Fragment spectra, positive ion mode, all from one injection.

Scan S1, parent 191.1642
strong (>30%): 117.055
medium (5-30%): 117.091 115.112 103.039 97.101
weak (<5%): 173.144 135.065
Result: Best ion formula, uncertain: C10H23O3+. This ion alone may not settle the call. Some main peaks are unassigned, so the spectrum may be mixed. tR 420 s.

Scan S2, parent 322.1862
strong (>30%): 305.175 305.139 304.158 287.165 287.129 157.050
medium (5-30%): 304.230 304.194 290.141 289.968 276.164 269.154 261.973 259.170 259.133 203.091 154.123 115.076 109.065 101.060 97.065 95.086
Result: The ion is C14H28NO7+. A better scan would help confirm this. tR 421 s.

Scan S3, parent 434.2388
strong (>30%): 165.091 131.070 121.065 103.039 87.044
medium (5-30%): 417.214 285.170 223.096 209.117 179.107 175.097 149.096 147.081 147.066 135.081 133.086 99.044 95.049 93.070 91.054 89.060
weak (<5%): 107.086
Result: Tentatively O=C(O)COCCOCCOCCOCCOCCOCCOc1ccccc1 (C20H32O9, [M+NH4]+). tR 421 s.
Assigned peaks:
  87.044: C4H7O2+
  89.060: C4H9O2+
  91.054: C7H7+
  93.070: C7H9+
  95.049: C6H7O+
  99.044: C5H7O2+
  103.039: C4H7O3+
  121.065: C8H9O+
  131.070: C6H11O3+
  133.086: C6H13O3+
  135.081: C9H11O+
  147.066: C6H11O4+
  147.081: C10H11O+
  149.096: C10H13O+
  165.091: C10H13O2+
  175.097: C8H15O4+
  179.107: C11H15O2+
  209.117: C12H17O3+
  223.096: C12H15O4+
  285.170: C15H25O5+
Chance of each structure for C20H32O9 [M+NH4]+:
  O=C(O)COCCOCCOCCOCCOCCOCCOc1ccccc1: 53%
  something else: 47%

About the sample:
Source given for the study: environmental samples
Acquired on: Q Exactive
Study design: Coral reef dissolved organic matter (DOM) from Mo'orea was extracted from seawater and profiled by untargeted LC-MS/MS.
Material: seawater DOM (PPL extract)
Setting: coral reef, Mo'orea
Method: Q Exactive LC-MS/MS, PPL extract
Data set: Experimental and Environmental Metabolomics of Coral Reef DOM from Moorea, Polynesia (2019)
